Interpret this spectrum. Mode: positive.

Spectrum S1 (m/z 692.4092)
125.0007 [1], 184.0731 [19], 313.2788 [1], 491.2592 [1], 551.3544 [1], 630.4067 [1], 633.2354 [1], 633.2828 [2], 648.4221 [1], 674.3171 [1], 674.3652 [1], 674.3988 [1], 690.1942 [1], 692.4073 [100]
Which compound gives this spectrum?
Tentative formulas, best first: C34H63NO11P+, score 0.68; C39H59NNaO8+, score 0.17; C36H58N3O10+, score 0.08. Top candidate: [M+H]+ of C34H62NO11P. Assuming C34H63NO11P+: main product ions: 674.3988 C34H61NO10P+, 648.4221 C33H63NO9P+, 551.3544 C31H51O8+, 491.2592 C20H44O11P+. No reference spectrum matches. It comes off at 58 s.

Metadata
Source: Mus musculus
Study design: Lipidomics of plasma, kidney, sciatic nerve and retina from control (db/m) and diabetic (db/db) mice. The study compares diabetic with control animals within each tissue to look at microvascular complications.
Health: diabetic
Genotype: db/db
Enos background: +/+
Material: kidney
Project: Metabolomics Workbench ST000672 - GNPS - Diabetic Microvascular Plasma/Tissue Comparison (part II)
Accession: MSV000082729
